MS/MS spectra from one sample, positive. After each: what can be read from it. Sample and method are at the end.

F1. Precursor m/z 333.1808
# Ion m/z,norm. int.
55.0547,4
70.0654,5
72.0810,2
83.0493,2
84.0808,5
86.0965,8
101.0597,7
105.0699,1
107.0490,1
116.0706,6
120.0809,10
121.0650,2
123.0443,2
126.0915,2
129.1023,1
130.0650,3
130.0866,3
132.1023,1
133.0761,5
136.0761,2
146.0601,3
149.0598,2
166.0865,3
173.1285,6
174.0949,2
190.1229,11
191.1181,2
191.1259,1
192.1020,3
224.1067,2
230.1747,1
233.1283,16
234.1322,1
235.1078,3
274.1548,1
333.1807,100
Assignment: Best ion formula, uncertain: C18H25N2O4+. The call may need more than this one scan. Confidence 0.58. Observed at 2.5 min.
Peak formulas, by exact mass: 55.0547 C4H7+; 70.0654 C4H8N+; 72.0810 C4H10N+; 83.0493 C5H7O+; 84.0808 C5H10N+; 86.0965 C5H12N+; 101.0597 C5H9O2+; 105.0699 C8H9+; 107.0490 C7H7O+; 116.0706 C5H10NO2+; 120.0809 C8H10N+; 121.0650 C8H9O+; 123.0443 C7H7O2+; 126.0915 C7H12NO+; 129.1023 C6H13N2O+; 130.0650 C9H8N+; 130.0866 C6H12NO2+; 132.1023 C6H14NO2+; 133.0761 C8H9N2+; 136.0761 C8H10NO+; 146.0601 C9H8NO+; 149.0598 C9H9O2+; 166.0865 C9H12NO2+; 173.1285 C8H17N2O2+; 190.1229 C12H16NO+; 191.1181 C11H15N2O+; 192.1020 C11H14NO2+; 224.1067 C15H14NO+; 233.1283 C13H17N2O2+; 235.1078 C12H15N2O3+ loss of C6H10O; 333.1807 C18H25N2O4+ precursor

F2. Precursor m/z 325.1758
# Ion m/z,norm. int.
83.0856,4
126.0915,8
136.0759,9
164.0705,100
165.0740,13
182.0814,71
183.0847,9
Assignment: Best ion formula, uncertain: C16H25N2O5+. Another ion of the same compound would help confirm this. Confidence 0.56. Observed at 2.7 min.
Peak formulas, by exact mass: 126.0915 C7H12NO+; 136.0759 C8H10NO+; 164.0705 C9H10NO2+; 182.0814 C9H12NO3+

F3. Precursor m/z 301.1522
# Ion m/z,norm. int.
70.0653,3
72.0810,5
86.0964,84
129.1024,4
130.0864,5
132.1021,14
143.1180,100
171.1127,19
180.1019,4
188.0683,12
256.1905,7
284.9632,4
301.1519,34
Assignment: Best ion formula, uncertain: C15H22N2NaO3+. This scan alone may not settle the call. Confidence 0.67. Observed at 2.6 min.
Peak formulas, by exact mass: 72.0810 C4H10N+; 86.0964 C5H12N+; 130.0864 C6H12NO2+; 132.1021 C6H14NO2+; 143.1180 C7H15N2O+; 171.1127 C8H15N2O2+; 180.1019 C10H14NO2+; 188.0683 C9H11NNaO2+; 301.1519 C15H22N2NaO3+ precursor

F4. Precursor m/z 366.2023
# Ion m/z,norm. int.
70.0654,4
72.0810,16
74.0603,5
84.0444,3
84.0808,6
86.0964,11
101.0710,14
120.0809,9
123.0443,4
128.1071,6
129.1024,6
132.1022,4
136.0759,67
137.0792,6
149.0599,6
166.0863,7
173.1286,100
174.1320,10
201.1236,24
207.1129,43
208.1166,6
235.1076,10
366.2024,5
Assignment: Tentatively Thr-Val-Phe, CC(C)C(NC(=O)C(N)C(C)O)C(=O)NC(Cc1ccccc1)C(=O)O or a related isomer (C18H27N3O5, [M+H]+). Confidence 0.59. Observed at 2.4 min.
Structure candidates for C18H27N3O5 [M+H]+, most likely first: Thr-Val-Phe, CC(C)C(NC(=O)C(N)C(C)O)C(=O)NC(Cc1ccccc1)C(=O)O (59%); Val-Thr-Phe, CC(C)C(N)C(=O)NC(C(=O)NC(Cc1ccccc1)C(=O)O)C(C)O (3%); none of these (38%)
Peak formulas, by exact mass: 72.0810 C4H10N+; 74.0603 C3H8NO+; 84.0808 C5H10N+; 86.0964 C5H12N+; 101.0710 C4H9N2O+; 120.0809 C8H10N+; 128.1071 C7H14NO+; 129.1024 C6H13N2O+; 136.0759 C8H10NO+; 149.0599 C9H9O2+; 166.0863 C9H12NO2+; 173.1286 C8H17N2O2+; 201.1236 C9H17N2O3+; 207.1129 C11H15N2O2+; 235.1076 C12H15N2O3+; 366.2024 C18H28N3O5+ precursor

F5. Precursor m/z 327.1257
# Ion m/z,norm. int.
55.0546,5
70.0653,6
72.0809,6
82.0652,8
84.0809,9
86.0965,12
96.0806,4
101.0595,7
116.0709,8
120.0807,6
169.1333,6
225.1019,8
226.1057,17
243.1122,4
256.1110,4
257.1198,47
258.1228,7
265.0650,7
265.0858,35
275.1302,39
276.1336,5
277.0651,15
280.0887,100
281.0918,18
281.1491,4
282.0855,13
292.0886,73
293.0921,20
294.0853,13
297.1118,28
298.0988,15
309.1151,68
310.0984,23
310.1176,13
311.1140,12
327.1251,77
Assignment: Tentatively OC1Cc2cccnc2C(=C2CCNCC2)c2ccc(Cl)cc21 or a related isomer (C19H19ClN2O, [M+H]+). Confidence 0.51. Observed at 2.6 min.
Structure candidates for C19H19ClN2O [M+H]+, most likely first: OC1Cc2cccnc2C(=C2CCNCC2)c2ccc(Cl)cc21 (11%); OC1Cc2cc(Cl)ccc2C(=C2CCNCC2)c2ncccc21 (9%); [O-][n+]1cccc2c1C(=C1CCNCC1)c1ccc(Cl)cc1CC2 (4%); OC1(C2CCNCC2)c2ccc(Cl)cc2C=Cc2cccnc21 (3%); none of these (73%)
Peak formulas, by exact mass: 55.0546 C4H7+; 70.0653 C4H8N+; 72.0809 C4H10N+; 82.0652 C5H8N+; 84.0809 C5H10N+; 86.0965 C5H12N+; 120.0807 C8H10N+; 225.1019 C14H13N2O+; 257.1198 C19H15N+•; 277.0651 C18H12ClN+•; 280.0887 C18H15ClN+ loss of CH5NO; 292.0886 C19H15ClN+ loss of H2O + NH3; 298.0988 C18H17ClNO+ loss of CH3N; 309.1151 C19H18ClN2+ loss of H2O; 310.0984 C19H17ClNO+ loss of NH3; 327.1251 C19H20ClN2O+ precursor

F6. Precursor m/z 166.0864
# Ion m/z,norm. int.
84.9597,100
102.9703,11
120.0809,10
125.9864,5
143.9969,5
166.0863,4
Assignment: Ion formula C9H12NO2+; adduct and structure open. Some main peaks are unassigned, so the spectrum may be mixed. Observed at 2.8 min.

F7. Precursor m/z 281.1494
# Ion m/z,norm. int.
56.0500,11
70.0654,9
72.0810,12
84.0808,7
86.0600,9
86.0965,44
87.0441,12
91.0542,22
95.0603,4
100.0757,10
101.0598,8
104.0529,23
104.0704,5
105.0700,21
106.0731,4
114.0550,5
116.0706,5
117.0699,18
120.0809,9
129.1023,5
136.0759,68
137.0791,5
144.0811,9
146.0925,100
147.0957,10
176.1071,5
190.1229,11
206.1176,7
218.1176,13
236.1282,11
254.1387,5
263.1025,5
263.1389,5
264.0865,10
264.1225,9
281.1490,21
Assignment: Best ion formula, uncertain: C14H21N2O4+. Confidence 0.53. Observed at 2.2 min.
Peak formulas, by exact mass: 56.0500 C3H6N+; 70.0654 C4H8N+; 72.0810 C4H10N+; 84.0808 C5H10N+; 86.0600 C4H8NO+; 86.0965 C5H12N+; 87.0441 C4H7O2+; 91.0542 C7H7+; 95.0603 C5H7N2+; 100.0757 C5H10NO+; 101.0598 C5H9O2+; 104.0704 C4H10NO2+; 105.0700 C8H9+; 114.0550 C5H8NO2+; 116.0706 C5H10NO2+; 117.0699 C9H9+; 120.0809 C8H10N+; 129.1023 C6H13N2O+; 136.0759 C8H10NO+; 144.0811 C10H10N+; 176.1071 C11H14NO+; 190.1229 C12H16NO+ loss of C2H5NO3; 206.1176 C12H16NO2+ loss of C2H5NO2; 218.1176 C13H16NO2+ loss of CH5NO2; 236.1282 C13H18NO3+ loss of CH3NO; 254.1387 C13H20NO4+ loss of HCN; 263.1389 C14H19N2O3+ loss of H2O; 264.1225 C14H18NO4+ loss of NH3; 281.1490 C14H21N2O4+ precursor

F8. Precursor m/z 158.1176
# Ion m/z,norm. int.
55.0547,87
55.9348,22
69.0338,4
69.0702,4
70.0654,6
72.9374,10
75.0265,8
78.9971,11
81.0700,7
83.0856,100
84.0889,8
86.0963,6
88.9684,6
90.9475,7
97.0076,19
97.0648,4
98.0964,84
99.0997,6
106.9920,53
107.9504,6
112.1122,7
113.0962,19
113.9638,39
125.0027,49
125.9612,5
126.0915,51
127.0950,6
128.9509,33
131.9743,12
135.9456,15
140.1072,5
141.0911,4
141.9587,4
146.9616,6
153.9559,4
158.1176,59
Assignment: C8H16NO2+; most likely C8H15NO2 as [M+H]+. No structure assigned. Confidence 0.85. Observed at 2.7 min.
Peak formulas, by exact mass: 55.0547 C4H7+; 69.0338 C4H5O+ loss of C4H11NO; 70.0654 C4H8N+ loss of C4H8O2; 81.0700 C6H9+ loss of C2H7NO2; 83.0856 C6H11+ loss of C2H5NO2; 86.0963 C5H12N+ loss of C3H4O2; 97.0648 C6H9O+ loss of C2H7NO; 98.0964 C6H12N+ loss of C2H4O2; 112.1122 C7H14N+ loss of CH2O2; 113.0962 C7H13O+ loss of CH3NO; 126.0915 C7H12NO+ loss of CH4O; 140.1072 C8H14NO+ loss of H2O; 141.0911 C8H13O2+ loss of NH3; 158.1176 C8H16NO2+ precursor

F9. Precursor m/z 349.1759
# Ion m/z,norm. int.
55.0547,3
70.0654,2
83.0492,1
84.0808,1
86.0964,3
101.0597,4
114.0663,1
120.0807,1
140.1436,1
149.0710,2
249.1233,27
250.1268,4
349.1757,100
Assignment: Ion formula C18H25N2O5+; adduct and structure open. This scan alone may not settle the call. Confidence 0.94. Observed at 2.6 min.
Peak formulas, by exact mass: 55.0547 C4H7+; 70.0654 C4H8N+; 83.0492 C5H7O+; 84.0808 C5H10N+; 86.0964 C5H12N+; 101.0597 C5H9O2+; 120.0807 C8H10N+; 149.0710 C8H9N2O+; 249.1233 C13H17N2O3+; 349.1757 C18H25N2O5+ precursor

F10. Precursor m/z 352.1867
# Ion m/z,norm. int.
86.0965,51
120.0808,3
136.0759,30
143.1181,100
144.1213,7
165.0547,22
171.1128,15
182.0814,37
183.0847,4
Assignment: Tentatively Gly-Ile-Tyr, CCC(C)C(NC(=O)CN)C(=O)NC(Cc1ccc(O)cc1)C(=O)O or a related isomer (C17H25N3O5, [M+H]+). Confidence 0.52. Observed at 2.2 min.
Structure candidates for C17H25N3O5 [M+H]+, most likely first: Gly-Leu-Tyr, CC(C)CC(NC(=O)CN)C(=O)NC(Cc1ccc(O)cc1)C(=O)O (20%); Gly-Ile-Tyr, CCC(C)C(NC(=O)CN)C(=O)NC(Cc1ccc(O)cc1)C(=O)O (12%); none of these (68%)
Peak formulas, by exact mass: 86.0965 C5H12N+; 136.0759 C8H10NO+; 143.1181 C7H15N2O+; 165.0547 C9H9O3+; 171.1128 C8H15N2O2+; 182.0814 C9H12NO3+

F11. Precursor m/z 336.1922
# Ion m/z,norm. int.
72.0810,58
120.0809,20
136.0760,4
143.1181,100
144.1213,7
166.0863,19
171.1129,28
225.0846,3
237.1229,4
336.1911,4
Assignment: Tentatively Ala-Val-Phe, CC(N)C(=O)NC(C(=O)NC(Cc1ccccc1)C(=O)O)C(C)C or a related isomer (C17H25N3O4, [M+H]+). Confidence 0.53. Observed at 2.5 min.
Structure candidates for C17H25N3O4 [M+H]+, most likely first: Ala-Val-Phe, CC(N)C(=O)NC(C(=O)NC(Cc1ccccc1)C(=O)O)C(C)C (25%); Val-Ala-Phe, CC(NC(=O)C(N)C(C)C)C(=O)NC(Cc1ccccc1)C(=O)O (7%); none of these (68%)
Peak formulas, by exact mass: 72.0810 C4H10N+; 120.0809 C8H10N+; 136.0760 C8H10NO+; 143.1181 C7H15N2O+; 166.0863 C9H12NO2+; 171.1129 C8H15N2O2+; 336.1911 C17H26N3O4+ precursor

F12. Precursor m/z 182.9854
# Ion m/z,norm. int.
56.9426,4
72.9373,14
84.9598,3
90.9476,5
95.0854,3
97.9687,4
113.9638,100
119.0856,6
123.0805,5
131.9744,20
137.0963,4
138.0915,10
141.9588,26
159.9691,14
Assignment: Likely inorganic or metal-containing ion. Confidence 0.80. Observed at 2.4 min.

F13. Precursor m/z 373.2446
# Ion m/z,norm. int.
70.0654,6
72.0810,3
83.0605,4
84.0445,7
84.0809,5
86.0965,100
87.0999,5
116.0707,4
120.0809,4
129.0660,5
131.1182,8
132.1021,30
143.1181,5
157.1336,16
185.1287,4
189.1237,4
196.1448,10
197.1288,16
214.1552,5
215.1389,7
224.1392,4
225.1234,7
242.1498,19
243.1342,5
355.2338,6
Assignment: Tentatively Gln-Leu-Ile, CCC(C)C(NC(=O)C(CC(C)C)NC(=O)C(N)CCC(N)=O)C(=O)O or a related isomer (C17H32N4O5, [M+H]+). Confidence 0.51. Observed at 2.6 min.
Peak formulas, by exact mass: 70.0654 C4H8N+; 84.0445 C4H6NO+; 84.0809 C5H10N+; 86.0965 C5H12N+; 116.0707 C5H10NO2+; 129.0660 C5H9N2O2+; 131.1182 C6H15N2O+; 132.1021 C6H14NO2+; 143.1181 C7H15N2O+; 157.1336 C8H17N2O+; 185.1287 C9H17N2O2+; 189.1237 C8H17N2O3+; 196.1448 C10H18N3O+; 197.1288 C10H17N2O2+; 214.1552 C10H20N3O2+; 215.1389 C10H19N2O3+; 224.1392 C11H18N3O2+; 225.1234 C11H17N2O3+; 242.1498 C11H20N3O3+; 243.1342 C11H19N2O4+; 355.2338 C17H31N4O4+ loss of H2O

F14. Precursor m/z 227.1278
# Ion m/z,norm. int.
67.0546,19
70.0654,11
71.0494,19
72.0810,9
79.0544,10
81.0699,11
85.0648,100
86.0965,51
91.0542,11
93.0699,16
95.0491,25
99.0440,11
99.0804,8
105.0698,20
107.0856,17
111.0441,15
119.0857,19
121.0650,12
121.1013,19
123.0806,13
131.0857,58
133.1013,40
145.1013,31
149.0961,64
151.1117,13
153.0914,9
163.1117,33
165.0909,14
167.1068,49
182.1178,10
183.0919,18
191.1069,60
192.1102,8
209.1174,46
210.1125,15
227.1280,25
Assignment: Precursor loses H2O to 209.1174, 2 H2O to 191.1069, C2H4O2 to 167.1068, CH2O2 + H2O to 163.1117. By mass alone: 163.1117 C11H15O+, 153.0914 C9H13O2+, 151.1117 C10H15O+, 149.0961 C10H13O+, 133.1013 C10H13+, 123.0806 C8H11O+, 121.1013 C9H13+, 121.0650 C8H9O+, 119.0857 C9H11+, 111.0441 C6H7O2+, 107.0856 C8H11+, 105.0698 C8H9+, 99.0804 C6H11O+, 99.0440 C5H7O2+, 95.0491 C6H7O+, 93.0699 C7H9+, 91.0542 C7H7+, 86.0965 C5H12N+, 85.0648 C5H9O+, 81.0699 C6H9+, 79.0544 C6H7+, 72.0810 C4H10N+, 71.0494 C4H7O+, 70.0654 C4H8N+, 67.0546 C5H7+. Often a marker: 86.0965 (leucine or isoleucine immonium); isomers are possible. Observed at 2.3 min.

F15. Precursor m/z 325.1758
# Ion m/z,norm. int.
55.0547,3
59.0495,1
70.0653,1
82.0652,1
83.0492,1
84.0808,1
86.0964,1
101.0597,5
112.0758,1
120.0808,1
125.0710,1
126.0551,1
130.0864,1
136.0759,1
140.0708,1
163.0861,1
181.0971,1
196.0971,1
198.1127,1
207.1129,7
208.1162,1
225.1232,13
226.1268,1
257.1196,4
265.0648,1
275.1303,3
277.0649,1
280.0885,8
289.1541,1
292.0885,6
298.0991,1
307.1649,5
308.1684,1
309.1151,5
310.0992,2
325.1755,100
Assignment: Best ion formula, uncertain: C16H25N2O5+. This scan alone may not settle the call. Confidence 0.78. Observed at 2.4 min.
Peak formulas, by exact mass: 55.0547 C4H7+; 70.0653 C4H8N+; 82.0652 C5H8N+; 83.0492 C5H7O+; 84.0808 C5H10N+; 101.0597 C5H9O2+; 112.0758 C6H10NO+; 120.0808 C8H10N+; 125.0710 C6H9N2O+; 126.0551 C6H8NO2+; 130.0864 C6H12NO2+; 136.0759 C8H10NO+; 140.0708 C7H10NO2+; 181.0971 C9H13N2O2+; 196.0971 C10H14NO3+; 198.1127 C10H16NO3+; 207.1129 C11H15N2O2+; 225.1232 C11H17N2O3+; 289.1541 C16H21N2O3+ loss of 2 H2O; 307.1649 C16H23N2O4+ loss of H2O; 325.1755 C16H25N2O5+ precursor

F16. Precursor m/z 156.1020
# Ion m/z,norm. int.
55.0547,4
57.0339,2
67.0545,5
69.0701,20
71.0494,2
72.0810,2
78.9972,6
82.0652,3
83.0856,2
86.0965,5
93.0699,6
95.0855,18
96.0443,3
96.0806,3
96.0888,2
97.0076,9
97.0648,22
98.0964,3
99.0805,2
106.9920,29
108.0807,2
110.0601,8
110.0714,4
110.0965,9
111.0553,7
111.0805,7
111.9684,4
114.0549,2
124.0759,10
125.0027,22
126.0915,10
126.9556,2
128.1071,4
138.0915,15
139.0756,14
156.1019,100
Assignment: C8H14NO2+; most likely C8H13NO2 as [M+H]+. No structure assigned. Confidence 0.79. Observed at 2.3 min.
Peak formulas, by exact mass: 55.0547 C4H7+; 57.0339 C3H5O+ loss of C5H9NO; 67.0545 C5H7+ loss of C3H7NO2; 69.0701 C5H9+ loss of C3H5NO2; 71.0494 C4H7O+ loss of C4H7NO; 72.0810 C4H10N+ loss of C4H4O2; 82.0652 C5H8N+ loss of C3H6O2; 83.0856 C6H11+ loss of C2H3NO2; 86.0965 C5H12N+ loss of C3H2O2; 93.0699 C7H9+ loss of CH5NO2; 95.0855 C7H11+ loss of CH3NO2; 96.0443 C5H6NO+ loss of C3H8O; 96.0806 C6H10N+ loss of C2H4O2; 97.0648 C6H9O+ loss of C2H5NO; 98.0964 C6H12N+ loss of C2H2O2; 99.0805 C6H11O+ loss of C2H3NO; 108.0807 C7H10N+ loss of CH4O2; 110.0601 C6H8NO+ loss of C2H6O; 110.0965 C7H12N+ loss of CH2O2; 111.0805 C7H11O+ loss of CH3NO; 114.0549 C5H8NO2+ loss of C3H6; 124.0759 C7H10NO+ loss of CH4O; 126.0915 C7H12NO+ loss of CH2O; 128.1071 C7H14NO+ loss of CO; 138.0915 C8H12NO+ loss of H2O; 139.0756 C8H11O2+ loss of NH3; 156.1019 C8H14NO2+ precursor

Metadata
Sample origin: Homo sapiens
Mass spectrometer: Q Exactive
Preparation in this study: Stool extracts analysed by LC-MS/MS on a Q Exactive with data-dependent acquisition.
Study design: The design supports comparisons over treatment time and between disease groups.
Time: week 4
Material: feces
Clinical group: Crohn's disease
Project: Untargeted Metabolomics Samples UCSD
